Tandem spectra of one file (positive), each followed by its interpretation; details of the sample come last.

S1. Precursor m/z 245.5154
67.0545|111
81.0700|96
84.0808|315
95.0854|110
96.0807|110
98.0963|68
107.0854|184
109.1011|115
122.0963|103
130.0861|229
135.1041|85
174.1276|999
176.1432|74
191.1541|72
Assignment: No formula scored well. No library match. RT = 6.9 min

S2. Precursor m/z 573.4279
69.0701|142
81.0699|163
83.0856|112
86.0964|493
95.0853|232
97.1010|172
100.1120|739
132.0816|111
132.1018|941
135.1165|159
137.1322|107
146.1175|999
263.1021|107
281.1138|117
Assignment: By mass alone: 146.1175 C7H16NO2+, 137.1322 C10H17+, 135.1165 C10H15+, 132.1018 C6H14NO2+, 100.1120 C6H14N+, 97.1010 C7H13+, 95.0853 C7H11+, 86.0964 C5H12N+, 83.0856 C6H11+, 81.0699 C6H9+, 69.0701 C5H9+. Tentative formulas, best first: C34H57N2O5+ (score 0.12, explains 88%). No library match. RT = 6.9 min

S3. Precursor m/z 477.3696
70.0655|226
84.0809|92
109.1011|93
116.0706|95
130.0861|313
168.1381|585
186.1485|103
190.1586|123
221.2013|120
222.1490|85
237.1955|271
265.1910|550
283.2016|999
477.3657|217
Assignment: By mass alone: 168.1381 C10H18NO+, 130.0861 C6H12NO2+, 116.0706 C5H10NO2+, 109.1011 C8H13+, 84.0809 C5H10N+, 70.0655 C4H8N+. Tentative formulas, best first: C28H49N2O4+ (score 0.37, explains 97%). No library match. RT = 7.0 min

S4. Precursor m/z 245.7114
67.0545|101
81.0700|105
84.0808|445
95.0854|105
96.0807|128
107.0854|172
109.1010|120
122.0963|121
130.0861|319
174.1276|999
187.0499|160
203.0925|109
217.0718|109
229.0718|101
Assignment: No formula scored well. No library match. RT = 7.1 min

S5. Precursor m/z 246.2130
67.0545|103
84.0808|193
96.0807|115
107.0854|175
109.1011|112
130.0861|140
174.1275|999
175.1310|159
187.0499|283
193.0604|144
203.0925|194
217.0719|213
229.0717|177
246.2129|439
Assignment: No formula scored well. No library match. RT = 7.1 min

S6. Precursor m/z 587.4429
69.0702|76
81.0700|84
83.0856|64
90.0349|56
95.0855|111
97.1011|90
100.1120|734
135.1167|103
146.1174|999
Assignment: By mass alone: 146.1174 C7H16NO2+, 135.1167 C10H15+, 100.1120 C6H14N+, 97.1011 C7H13+, 95.0855 C7H11+, 83.0856 C6H11+, 81.0700 C6H9+, 69.0702 C5H9+. Tentative formulas, best first: C35H59N2O5+ (score 0.26, explains 96%). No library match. RT = 7.1 min

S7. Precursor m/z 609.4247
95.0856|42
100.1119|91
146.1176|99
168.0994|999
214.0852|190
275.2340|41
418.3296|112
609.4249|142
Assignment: By mass alone: 146.1176 C7H16NO2+, 100.1119 C6H14N+. No formula scored well. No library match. RT = 7.2 min

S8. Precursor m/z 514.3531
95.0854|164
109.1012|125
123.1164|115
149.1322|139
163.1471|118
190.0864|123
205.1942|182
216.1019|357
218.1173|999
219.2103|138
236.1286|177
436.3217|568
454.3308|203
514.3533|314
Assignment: Likely formula C31H47NO5 ([M+H]+, ion C31H48NO5+). Estimated probability 0.74. RT = 7.3 min.
Peak assignments: m/z 95.0854 C7H11+; m/z 109.1012 C8H13+; m/z 123.1164 C9H15+; m/z 149.1322 C11H17+; m/z 163.1471 C12H19+; m/z 190.0864 C11H12NO2+; m/z 205.1942 C15H25+; m/z 216.1019 C13H14NO2+; m/z 218.1173 C13H16NO2+; m/z 219.2103 C16H27+; m/z 236.1286 C13H18NO3+; m/z 436.3217 C29H42NO2+; m/z 454.3308 C29H44NO3+; m/z 514.3533 C31H48NO5+ (precursor)

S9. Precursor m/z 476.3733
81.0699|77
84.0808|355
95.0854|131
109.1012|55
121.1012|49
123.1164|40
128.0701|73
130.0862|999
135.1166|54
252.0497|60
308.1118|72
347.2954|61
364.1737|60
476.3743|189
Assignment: Best ion formula, uncertain: C29H50NO4+. Estimated probability 0.79. RT = 7.4 min.
Peak assignments: m/z 81.0699 C6H9+; m/z 84.0808 C5H10N+; m/z 95.0854 C7H11+; m/z 109.1012 C8H13+; m/z 121.1012 C9H13+; m/z 123.1164 C9H15+; m/z 128.0701 C6H10NO2+; m/z 130.0862 C6H12NO2+; m/z 135.1166 C10H15+; m/z 347.2954 C23H39O2+; m/z 476.3743 C29H50NO4+ (precursor)

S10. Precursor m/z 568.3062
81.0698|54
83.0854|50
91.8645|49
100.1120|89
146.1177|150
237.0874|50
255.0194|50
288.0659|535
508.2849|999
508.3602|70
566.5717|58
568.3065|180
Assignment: Losses from the precursor: C2H4O2 to 508.2849. By mass alone: 146.1177 C7H16NO2+, 100.1120 C6H14N+, 81.0698 C6H9+. No formula scored well. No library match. RT = 7.5 min

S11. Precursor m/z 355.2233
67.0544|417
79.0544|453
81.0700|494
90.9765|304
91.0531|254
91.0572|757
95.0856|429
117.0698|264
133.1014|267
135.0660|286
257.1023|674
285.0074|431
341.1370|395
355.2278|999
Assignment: By mass alone: 135.0660 C6H7N4+, 133.1014 C10H13+, 117.0698 C9H9+, 95.0856 C7H11+, 81.0700 C6H9+, 79.0544 C6H7+, 67.0544 C5H7+. No formula scored well. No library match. RT = 7.6 min

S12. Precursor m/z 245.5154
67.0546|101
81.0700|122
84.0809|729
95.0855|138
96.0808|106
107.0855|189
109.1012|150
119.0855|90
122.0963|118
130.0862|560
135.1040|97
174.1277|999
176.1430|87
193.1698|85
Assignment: No formula scored well. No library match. RT = 7.6 min

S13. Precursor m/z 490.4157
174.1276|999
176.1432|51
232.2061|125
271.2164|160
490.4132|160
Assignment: Tentative formulas, best first: C33H52N3+ (score 0.52, explains 80%). The first would be C33H51N3 as [M+H]+. If C33H52N3+: fragment formulas: 271.2164 C18H27N2+, 232.2061 C16H26N+, 176.1432 C12H18N+, 174.1276 C12H16N+. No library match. RT = 7.6 min

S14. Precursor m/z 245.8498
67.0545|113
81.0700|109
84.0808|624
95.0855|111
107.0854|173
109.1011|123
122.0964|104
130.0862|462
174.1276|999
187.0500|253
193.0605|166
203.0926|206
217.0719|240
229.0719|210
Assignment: No formula scored well. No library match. RT = 7.6 min

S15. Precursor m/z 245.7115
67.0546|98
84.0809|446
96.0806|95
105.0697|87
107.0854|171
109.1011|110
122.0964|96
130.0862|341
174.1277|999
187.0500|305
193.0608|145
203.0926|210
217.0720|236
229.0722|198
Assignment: No formula scored well. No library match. RT = 7.8 min

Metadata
Source given for the study: environmental samples
Instrument: Q Exactive
Preparation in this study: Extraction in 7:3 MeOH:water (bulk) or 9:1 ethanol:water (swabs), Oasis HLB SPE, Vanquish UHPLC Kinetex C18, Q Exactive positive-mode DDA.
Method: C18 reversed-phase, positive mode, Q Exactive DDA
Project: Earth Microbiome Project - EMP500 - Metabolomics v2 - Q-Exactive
